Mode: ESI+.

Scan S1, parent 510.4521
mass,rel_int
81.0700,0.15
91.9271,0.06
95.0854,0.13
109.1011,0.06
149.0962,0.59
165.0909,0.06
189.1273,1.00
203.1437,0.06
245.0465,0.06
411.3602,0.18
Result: Formula candidates: C31H60NO4+, score 0.75. Under C31H60NO4+: main product ions: 411.3602 C29H47O+, 203.1437 C14H19O+, 189.1273 C13H17O+, 165.0909 C10H13O2+, 149.0962 C10H13O+, 109.1011 C8H13+, 95.0854 C7H11+, 81.0700 C6H9+. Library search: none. It comes off at 5.2 min.

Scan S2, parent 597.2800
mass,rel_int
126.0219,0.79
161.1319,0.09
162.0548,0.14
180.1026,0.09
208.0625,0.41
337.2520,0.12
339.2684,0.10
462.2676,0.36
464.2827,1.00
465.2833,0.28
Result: Fragments with one fitting formula: 161.1319 C12H17+. No formula scored well. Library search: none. It comes off at 4.6 min.

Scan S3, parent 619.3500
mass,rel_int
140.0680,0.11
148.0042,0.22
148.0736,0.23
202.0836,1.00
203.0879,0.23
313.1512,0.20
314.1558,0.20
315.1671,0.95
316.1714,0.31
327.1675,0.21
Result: [M+Na]+ of C33H48N4O6, probably Stercobilinogen, CCC1C(=O)NC(Cc2[nH]c(Cc3[nH]c(CC4NC(=O)C(C)C4CC)c(C)c3CCC(=O)O)c(CCC(=O)O)c2C)C1C. Estimated probability 0.74. It comes off at 4.5 min.
Peaks: 140.0680 C5H11NNaO2+ | 148.0736 C7H11NNaO+ | 202.0836 C10H13NNaO2+
Ranked candidates for C33H48N4O6 [M+Na]+: Stercobilinogen, CCC1C(=O)NC(Cc2[nH]c(Cc3[nH]c(CC4NC(=O)C(C)C4CC)c(C)c3CCC(=O)O)c(CCC(=O)O)c2C)C1C 0.74 | none of these 0.26

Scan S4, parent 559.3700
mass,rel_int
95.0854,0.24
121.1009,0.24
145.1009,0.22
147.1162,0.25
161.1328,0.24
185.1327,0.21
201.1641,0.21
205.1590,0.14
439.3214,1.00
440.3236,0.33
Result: Fragments with one fitting formula: 161.1328 C12H17+, 147.1162 C11H15+, 145.1009 C11H13+, 121.1009 C9H13+, 95.0854 C7H11+. No formula scored well. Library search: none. It comes off at 3.6 min.

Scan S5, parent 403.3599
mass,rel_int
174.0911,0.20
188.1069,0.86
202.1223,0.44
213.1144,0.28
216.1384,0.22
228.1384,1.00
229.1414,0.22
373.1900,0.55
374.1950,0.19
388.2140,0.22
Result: No formula scored well. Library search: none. It comes off at 5.5 min.

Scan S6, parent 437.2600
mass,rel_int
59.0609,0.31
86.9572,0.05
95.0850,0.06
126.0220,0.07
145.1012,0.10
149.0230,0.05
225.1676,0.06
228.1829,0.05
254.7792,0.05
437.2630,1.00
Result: Fragments with one fitting formula: 145.1012 C11H13+, 95.0850 C7H11+, 59.0609 C2H7N2+. No formula scored well. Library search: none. It comes off at 4.7 min.

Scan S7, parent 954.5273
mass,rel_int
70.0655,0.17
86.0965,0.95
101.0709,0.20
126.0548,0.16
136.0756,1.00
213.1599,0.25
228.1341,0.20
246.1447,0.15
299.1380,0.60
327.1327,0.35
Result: Fragments with one fitting formula: 101.0709 C4H9N2O+, 86.0965 C5H12N+, 70.0655 C4H8N+. No formula scored well. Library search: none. It comes off at 3.2 min.

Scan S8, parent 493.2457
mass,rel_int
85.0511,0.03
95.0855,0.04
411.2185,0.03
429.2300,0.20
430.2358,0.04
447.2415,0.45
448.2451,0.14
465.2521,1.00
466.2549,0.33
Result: Losses from the precursor: CO to 465.2521, CH2O2 to 447.2415, CH2O2 + H2O to 429.2300. No formula scored well. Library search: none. It comes off at 4.0 min.

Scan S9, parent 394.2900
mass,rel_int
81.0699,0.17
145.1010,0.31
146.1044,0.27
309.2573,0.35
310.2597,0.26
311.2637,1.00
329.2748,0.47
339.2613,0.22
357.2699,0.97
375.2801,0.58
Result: Fragments with one fitting formula: 145.1010 C11H13+, 81.0699 C6H9+. No formula scored well. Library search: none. It comes off at 4.8 min.

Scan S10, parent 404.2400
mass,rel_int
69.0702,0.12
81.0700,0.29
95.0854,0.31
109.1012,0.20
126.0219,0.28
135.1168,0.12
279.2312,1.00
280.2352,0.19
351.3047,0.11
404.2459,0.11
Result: Fragments with one fitting formula: 135.1168 C10H15+, 109.1012 C8H13+, 95.0854 C7H11+, 81.0700 C6H9+, 69.0702 C5H9+. No formula scored well. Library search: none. It comes off at 4.9 min.

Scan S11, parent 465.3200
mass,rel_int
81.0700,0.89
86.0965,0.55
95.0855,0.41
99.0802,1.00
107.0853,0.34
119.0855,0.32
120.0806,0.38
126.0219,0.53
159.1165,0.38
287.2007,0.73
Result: Fragments with one fitting formula: 159.1165 C12H15+, 120.0806 C8H10N+, 119.0855 C9H11+, 107.0853 C8H11+, 95.0855 C7H11+, 86.0965 C5H12N+, 81.0700 C6H9+. No formula scored well. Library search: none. It comes off at 3.2 min.

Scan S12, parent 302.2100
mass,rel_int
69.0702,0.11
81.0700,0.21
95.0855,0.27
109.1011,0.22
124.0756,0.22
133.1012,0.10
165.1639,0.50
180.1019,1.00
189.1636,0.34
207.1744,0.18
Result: Fragments with one fitting formula: 165.1639 C12H21+, 133.1012 C10H13+, 109.1011 C8H13+, 95.0855 C7H11+, 81.0700 C6H9+, 69.0702 C5H9+. Formula candidates: C19H28NO2+, score 0.42. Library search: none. It comes off at 4.5 min.

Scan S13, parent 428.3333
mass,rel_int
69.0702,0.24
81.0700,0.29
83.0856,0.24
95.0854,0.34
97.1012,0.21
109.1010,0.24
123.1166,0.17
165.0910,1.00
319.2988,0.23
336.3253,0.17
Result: Ion formula probably C24H46NO5+. This scan alone may not settle the call. Estimated probability 0.84. It comes off at 5.5 min.
Peaks: 69.0702 C5H9+ | 81.0700 C6H9+ | 83.0856 C6H11+ | 95.0854 C7H11+ | 97.1012 C7H13+ | 109.1010 C8H13+ | 123.1166 C9H15+ | 165.0910 C10H13O2+ | 319.2988 C22H39O+ | 336.3253 C22H42NO+ loss of C2H4O4

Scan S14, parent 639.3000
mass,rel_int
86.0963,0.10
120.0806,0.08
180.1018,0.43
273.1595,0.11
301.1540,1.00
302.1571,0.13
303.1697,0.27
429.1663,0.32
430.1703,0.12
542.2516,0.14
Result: Fragments with one fitting formula: 120.0806 C8H10N+, 86.0963 C5H12N+. No formula scored well. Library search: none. It comes off at 3.6 min.

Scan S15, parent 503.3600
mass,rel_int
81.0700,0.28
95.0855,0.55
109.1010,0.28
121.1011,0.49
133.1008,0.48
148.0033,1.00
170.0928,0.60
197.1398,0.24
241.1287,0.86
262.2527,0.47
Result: Fragments with one fitting formula: 133.1008 C10H13+, 121.1011 C9H13+, 109.1010 C8H13+, 95.0855 C7H11+, 81.0700 C6H9+. No formula scored well. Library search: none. It comes off at 4.9 min.

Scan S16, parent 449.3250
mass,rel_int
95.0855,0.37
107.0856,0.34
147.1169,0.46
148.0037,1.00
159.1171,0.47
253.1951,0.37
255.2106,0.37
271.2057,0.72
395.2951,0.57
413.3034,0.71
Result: Ion formula probably C27H45O5+. Estimated probability 0.72. It comes off at 3.6 min.
Peaks: 95.0855 C7H11+ | 107.0856 C8H11+ | 147.1169 C11H15+ | 159.1171 C12H15+ | 255.2106 C19H27+ | 271.2057 C19H27O+ | 395.2951 C27H39O2+ loss of 3 H2O | 413.3034 C27H41O3+ loss of 2 H2O

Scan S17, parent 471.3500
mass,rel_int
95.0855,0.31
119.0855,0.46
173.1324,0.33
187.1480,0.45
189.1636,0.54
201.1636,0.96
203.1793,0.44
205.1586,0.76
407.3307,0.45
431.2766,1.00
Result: Ion formula C30H47O4+; adduct and structure open. Likely class: Prenol lipids. Estimated probability 1.00. It comes off at 3.9 min.
Peaks: 95.0855 C7H11+ | 119.0855 C9H11+ | 173.1324 C13H17+ | 187.1480 C14H19+ | 189.1636 C14H21+ | 201.1636 C15H21+ | 203.1793 C15H23+ | 205.1586 C14H21O+ | 407.3307 C29H43O+ loss of CH2O2 + H2O
Ranked candidates: euscaphic acid, CC1CCC2(C(=O)O)CCC3(C)C(=CCC4C5(C)CC(O)C(O)C(C)(C)C5CCC43C)C2C1(C)O as [M+H-H2O]+ 0.30 | Goreishic acid I, CC1=C2C3=CCC4C5(C)CC(O)C(O)C(C)(C)C5CCC4(C)C3(C)CCC2(C(=O)O)CCC1C as [M+H]+ 0.04 | 3-Oxopomolic acid, CC1CCC2(C(=O)O)CCC3(C)C(=CCC4C5(C)CCC(=O)C(C)(C)C5CCC43C)C2C1(C)O as [M+H]+ 0.03 | none of these 0.63

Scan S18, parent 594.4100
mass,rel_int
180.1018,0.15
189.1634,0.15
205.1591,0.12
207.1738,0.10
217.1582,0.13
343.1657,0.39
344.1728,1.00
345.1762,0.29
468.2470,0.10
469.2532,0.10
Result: No formula scored well. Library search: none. It comes off at 3.7 min.

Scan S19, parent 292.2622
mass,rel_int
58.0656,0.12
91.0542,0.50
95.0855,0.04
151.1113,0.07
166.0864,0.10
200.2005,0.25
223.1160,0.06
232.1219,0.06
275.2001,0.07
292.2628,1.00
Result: Likely formula C19H34NO ([M]+, ion C19H34NO+). Likely class: Benzene and substituted derivatives. Estimated probability 0.89. It comes off at 3.3 min.
Peaks: 58.0656 C3H8N+ | 91.0542 C7H7+ | 95.0855 C7H11+ | 151.1113 C10H15O+ | 200.2005 C12H26NO+ loss of C7H8 | 292.2628 C19H34NO+ precursor
Ranked candidates for C19H34NO [M]+: C[N+](C)(CCCCCCCCCCO)Cc1ccccc1 (in silico) 0.22 | none of these 0.78

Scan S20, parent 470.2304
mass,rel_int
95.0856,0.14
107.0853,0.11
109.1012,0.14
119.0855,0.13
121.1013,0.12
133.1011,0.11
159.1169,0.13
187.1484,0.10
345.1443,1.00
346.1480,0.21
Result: Fragments with one fitting formula: 159.1169 C12H15+, 133.1011 C10H13+, 121.1013 C9H13+, 119.0855 C9H11+, 109.1012 C8H13+, 107.0853 C8H11+, 95.0856 C7H11+. No formula scored well. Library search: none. It comes off at 3.5 min.

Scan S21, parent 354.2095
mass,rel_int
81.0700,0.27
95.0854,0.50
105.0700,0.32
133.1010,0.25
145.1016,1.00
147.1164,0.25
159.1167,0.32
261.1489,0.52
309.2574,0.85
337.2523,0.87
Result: Ion formula probably C19H32NO3S+. Estimated probability 0.80. It comes off at 4.7 min.
Peaks: 81.0700 C6H9+ | 95.0854 C7H11+ | 105.0700 C8H9+ | 133.1010 C10H13+ | 145.1016 C11H13+ | 147.1164 C11H15+ | 159.1167 C12H15+ | 261.1489 C16H21O3+ loss of C3H11NS

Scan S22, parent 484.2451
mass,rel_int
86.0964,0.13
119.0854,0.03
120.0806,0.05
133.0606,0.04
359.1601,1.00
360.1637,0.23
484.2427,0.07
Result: Ion formula probably C26H39NNaO4S+. Possibly formed in the source. Much of the strong signal is not assigned to this ion. It comes off at 3.2 min.

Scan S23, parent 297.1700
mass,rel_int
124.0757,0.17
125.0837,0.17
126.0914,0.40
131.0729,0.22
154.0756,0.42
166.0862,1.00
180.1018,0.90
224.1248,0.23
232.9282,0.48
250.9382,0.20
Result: No formula scored well. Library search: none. It comes off at 4.5 min.

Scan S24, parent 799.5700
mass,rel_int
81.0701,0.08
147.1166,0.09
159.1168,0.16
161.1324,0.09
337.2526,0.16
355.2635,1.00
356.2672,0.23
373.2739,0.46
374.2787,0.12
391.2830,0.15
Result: Ion formula probably C48H79O9+. Another ion of the same compound would help confirm this. Estimated probability 0.86. It comes off at 4.1 min.
Peaks: 81.0701 C6H9+ | 147.1166 C11H15+ | 159.1168 C12H15+ | 161.1324 C12H17+ | 337.2526 C24H33O+ | 355.2635 C24H35O2+ | 373.2739 C24H37O3+ | 391.2830 C24H39O4+

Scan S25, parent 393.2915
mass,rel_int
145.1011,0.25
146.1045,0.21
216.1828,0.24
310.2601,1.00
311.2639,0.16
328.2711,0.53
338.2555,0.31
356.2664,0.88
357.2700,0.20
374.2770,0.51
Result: Fragments with one fitting formula: 145.1011 C11H13+. No formula scored well. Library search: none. It comes off at 4.8 min.

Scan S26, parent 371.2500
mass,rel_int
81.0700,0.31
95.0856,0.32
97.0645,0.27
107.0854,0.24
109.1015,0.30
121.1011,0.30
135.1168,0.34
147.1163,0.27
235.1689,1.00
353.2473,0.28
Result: Fragments with one fitting formula: 147.1163 C11H15+, 135.1168 C10H15+, 121.1011 C9H13+, 109.1015 C8H13+, 107.0854 C8H11+, 95.0856 C7H11+, 81.0700 C6H9+. No formula scored well. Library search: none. It comes off at 5.1 min.

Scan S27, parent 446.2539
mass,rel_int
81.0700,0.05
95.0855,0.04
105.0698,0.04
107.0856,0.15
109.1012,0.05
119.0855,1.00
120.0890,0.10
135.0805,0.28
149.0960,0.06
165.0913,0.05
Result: Likely formula C25H32O6 ([M+NH4]+, ion C25H36NO6+). Estimated probability 0.86. It comes off at 4.9 min.
Peaks: 81.0700 C6H9+ | 95.0855 C7H11+ | 105.0698 C8H9+ | 107.0856 C8H11+ | 109.1012 C8H13+ | 119.0855 C9H11+ | 135.0805 C9H11O+ | 149.0960 C10H13O+ | 165.0913 C10H13O2+
Ranked candidates for C25H32O6 [M+NH4]+: Cc1ccc(C2OC(C(O)CO)C3OC(c4ccc(C)c(C)c4)OC(C)C3O2)cc1C 0.13 | Cc1ccc(C2OC3COC(c4ccc(C(C)C)cc4)OC3C(C(O)CO)O2)cc1C 0.09 | Cc1ccc(C2OCC3OC(c4ccc(C(C)C)cc4)OC(C(O)CO)C3O2)cc1C 0.05 | none of these 0.73

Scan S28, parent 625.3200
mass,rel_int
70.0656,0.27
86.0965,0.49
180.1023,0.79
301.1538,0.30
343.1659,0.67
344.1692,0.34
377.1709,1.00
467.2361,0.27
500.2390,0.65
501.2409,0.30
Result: Ion formula probably C33H45N4O8+. Estimated probability 0.65. It comes off at 3.2 min.
Peaks: 70.0656 C4H8N+ | 86.0965 C5H12N+ | 180.1023 C10H14NO2+ | 301.1538 C17H21N2O3+ | 343.1659 C19H23N2O4+ | 344.1692 C16H26NO7+ | 377.1709 C19H25N2O6+ | 467.2361 C23H35N2O8+ | 500.2390 C26H34N3O7+

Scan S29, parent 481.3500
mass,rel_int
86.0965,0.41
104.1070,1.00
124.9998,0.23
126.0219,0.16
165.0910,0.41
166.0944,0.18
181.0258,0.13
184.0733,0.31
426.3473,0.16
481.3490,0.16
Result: Fragments with one fitting formula: 104.1070 C5H14NO+, 86.0965 C5H12N+. No formula scored well. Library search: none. It comes off at 5.2 min.

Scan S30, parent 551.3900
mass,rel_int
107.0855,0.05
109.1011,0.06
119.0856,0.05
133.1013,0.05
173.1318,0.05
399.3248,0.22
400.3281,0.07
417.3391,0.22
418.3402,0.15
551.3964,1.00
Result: Fragments with one fitting formula: 133.1013 C10H13+, 119.0856 C9H11+, 109.1011 C8H13+, 107.0855 C8H11+. No formula scored well. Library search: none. It comes off at 3.5 min.

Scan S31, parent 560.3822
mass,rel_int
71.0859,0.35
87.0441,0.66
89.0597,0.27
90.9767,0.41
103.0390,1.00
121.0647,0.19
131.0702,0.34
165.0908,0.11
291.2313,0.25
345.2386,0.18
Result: [M+NH4]+ of C29H50O9; a weak lead is CCCCCCCCCc1ccc(OCCOCCOCCOCCOCCOCCOCC(=O)O)cc1 or something close to it. Estimated probability 0.52. It comes off at 5.4 min.
Peaks: 71.0859 C5H11+ | 87.0441 C4H7O2+ | 89.0597 C4H9O2+ | 103.0390 C4H7O3+ | 121.0647 C8H9O+ | 131.0702 C6H11O3+ | 165.0908 C10H13O2+ | 291.2313 C19H31O2+
Ranked candidates for C29H50O9 [M+NH4]+: CCCCCCCCCc1ccc(OCCOCCOCCOCCOCCOCCOCC(=O)O)cc1 0.36 | CCC(C)CCC(CC)c1ccc(OCCOCCOCCOCCOCCOCCOCC(=O)O)cc1 0.08 | none of these 0.56

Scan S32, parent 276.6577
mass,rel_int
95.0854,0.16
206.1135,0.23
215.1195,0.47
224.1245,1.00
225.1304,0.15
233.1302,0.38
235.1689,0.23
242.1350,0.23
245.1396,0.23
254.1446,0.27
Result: No formula scored well. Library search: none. It comes off at 4.5 min.

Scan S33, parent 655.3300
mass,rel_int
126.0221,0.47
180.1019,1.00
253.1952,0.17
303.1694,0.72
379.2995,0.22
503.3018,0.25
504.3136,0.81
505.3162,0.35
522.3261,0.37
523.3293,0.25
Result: No formula scored well. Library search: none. It comes off at 3.6 min.

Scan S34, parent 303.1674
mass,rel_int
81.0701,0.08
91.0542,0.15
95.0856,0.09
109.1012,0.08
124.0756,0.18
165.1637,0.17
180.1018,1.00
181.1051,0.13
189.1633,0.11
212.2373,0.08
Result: Ion formula probably C17H23N2O3+. Estimated probability 0.53. It comes off at 4.5 min.
Peaks: 81.0701 C6H9+ | 91.0542 C7H7+ | 95.0856 C7H11+ | 109.1012 C8H13+ | 124.0756 C7H10NO+ | 180.1018 C10H14NO2+ | 189.1633 C14H21+

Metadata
Species: Mus musculus
Acquired on: Q Exactive
Preparation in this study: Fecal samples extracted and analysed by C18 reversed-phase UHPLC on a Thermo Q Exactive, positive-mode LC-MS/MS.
Sample: strain: C57BL/6N; medium: high-fat diet; latitude and longitude as deposited: 42.06 N, 87.67 W; method: C18 RP UHPLC, Q Exactive, positive mode; treatment: control (no sleep disruption); material: feces; time: before sleep disruption
Title: ONR MouseStudy
Tags: Sleep Disruption
